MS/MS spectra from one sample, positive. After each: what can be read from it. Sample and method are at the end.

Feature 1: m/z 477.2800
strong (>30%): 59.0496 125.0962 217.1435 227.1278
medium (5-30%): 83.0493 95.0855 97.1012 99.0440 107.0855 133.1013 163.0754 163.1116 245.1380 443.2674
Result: Candidate ion formulas, none certain: C22H41N2O9+ (score 0.17, explains 95%). Fragments with one fitting formula: 133.1013 C10H13+, 107.0855 C8H11+, 97.1012 C7H13+, 95.0855 C7H11+, 59.0496 C3H7O+. Retention 181 s.

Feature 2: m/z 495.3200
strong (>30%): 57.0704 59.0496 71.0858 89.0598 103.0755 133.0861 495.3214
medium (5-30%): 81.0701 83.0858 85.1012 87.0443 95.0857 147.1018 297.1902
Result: Candidate ion formulas, none certain: C23H48N2O7P+ (score 0.12, explains 94%). Fragments with one fitting formula: 95.0857 C7H11+, 89.0598 C4H9O2+, 87.0443 C4H7O2+, 85.1012 C6H13+, 83.0858 C6H11+, 81.0701 C6H9+, 71.0858 C5H11+, 59.0496 C3H7O+, 57.0704 C4H9+. Retention 312 s.

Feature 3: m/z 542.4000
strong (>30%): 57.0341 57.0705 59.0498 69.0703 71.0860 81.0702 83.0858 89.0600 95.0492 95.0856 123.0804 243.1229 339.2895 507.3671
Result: Fragments with one fitting formula: 95.0856 C7H11+, 89.0600 C4H9O2+, 83.0858 C6H11+, 81.0702 C6H9+, 71.0860 C5H11+, 69.0703 C5H9+, 59.0498 C3H7O+, 57.0705 C4H9+, 57.0341 C3H5O+. Retention 324 s.

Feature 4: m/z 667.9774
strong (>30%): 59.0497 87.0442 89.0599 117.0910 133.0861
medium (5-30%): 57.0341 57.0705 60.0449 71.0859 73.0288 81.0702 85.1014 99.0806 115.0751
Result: Fragments with one fitting formula: 89.0599 C4H9O2+, 87.0442 C4H7O2+, 85.1014 C6H13+, 81.0702 C6H9+, 73.0288 C3H5O2+, 71.0859 C5H11+, 60.0449 C2H6NO+, 59.0497 C3H7O+, 57.0705 C4H9+, 57.0341 C3H5O+. Retention 329 s.

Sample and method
Organism or sample type: Homo sapiens
Instrument: Q Exactive
Study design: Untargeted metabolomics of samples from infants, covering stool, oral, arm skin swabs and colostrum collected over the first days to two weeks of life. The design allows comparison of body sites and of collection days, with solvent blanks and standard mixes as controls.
Time: day 2
Extract: ethanol-water (9:1)
Method: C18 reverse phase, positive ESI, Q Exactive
